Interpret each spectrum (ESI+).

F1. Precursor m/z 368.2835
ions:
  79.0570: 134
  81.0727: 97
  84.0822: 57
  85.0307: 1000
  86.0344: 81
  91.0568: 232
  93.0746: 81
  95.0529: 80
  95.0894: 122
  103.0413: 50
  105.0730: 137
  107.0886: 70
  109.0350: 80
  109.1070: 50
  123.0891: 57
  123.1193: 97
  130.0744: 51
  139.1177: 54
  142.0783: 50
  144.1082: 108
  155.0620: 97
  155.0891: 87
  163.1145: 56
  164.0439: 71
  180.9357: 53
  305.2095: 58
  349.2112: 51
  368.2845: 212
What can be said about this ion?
Best ion formula, uncertain: C21H38NO4+. A better scan would help confirm this. Some main peaks are unassigned, so the spectrum may be mixed. It comes off at 3.0 min.

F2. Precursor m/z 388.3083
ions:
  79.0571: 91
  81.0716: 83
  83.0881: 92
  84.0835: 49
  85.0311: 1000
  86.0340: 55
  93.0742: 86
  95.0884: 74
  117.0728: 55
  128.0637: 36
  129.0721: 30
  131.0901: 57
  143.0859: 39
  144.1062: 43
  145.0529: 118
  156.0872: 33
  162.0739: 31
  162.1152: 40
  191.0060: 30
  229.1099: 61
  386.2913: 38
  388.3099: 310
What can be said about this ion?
Composition C21H42NO5+; not identified further. A better scan would help confirm this. Some main peaks are unassigned, so the spectrum may be mixed. It comes off at 3.0 min.

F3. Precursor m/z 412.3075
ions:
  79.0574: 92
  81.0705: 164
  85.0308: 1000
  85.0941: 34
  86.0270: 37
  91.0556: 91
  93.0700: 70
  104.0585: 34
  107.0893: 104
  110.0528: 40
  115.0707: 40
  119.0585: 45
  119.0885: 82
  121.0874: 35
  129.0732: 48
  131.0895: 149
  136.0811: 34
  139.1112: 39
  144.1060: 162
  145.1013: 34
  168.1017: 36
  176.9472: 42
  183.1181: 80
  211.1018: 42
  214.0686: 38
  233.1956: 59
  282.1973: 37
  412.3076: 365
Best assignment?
Best ion formula, uncertain: C23H42NO5+. Some main peaks are unassigned, so the spectrum may be mixed. It comes off at 3.0 min.

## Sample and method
Organism or sample type: Mus musculus
Acquired on: maXis
Study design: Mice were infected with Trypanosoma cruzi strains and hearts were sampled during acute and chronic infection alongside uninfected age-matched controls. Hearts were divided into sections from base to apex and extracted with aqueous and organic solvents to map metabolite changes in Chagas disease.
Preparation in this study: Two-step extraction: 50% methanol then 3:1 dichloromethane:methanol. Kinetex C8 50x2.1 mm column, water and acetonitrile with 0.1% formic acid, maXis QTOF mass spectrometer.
Health: uninfected control
Material: heart tissue
Data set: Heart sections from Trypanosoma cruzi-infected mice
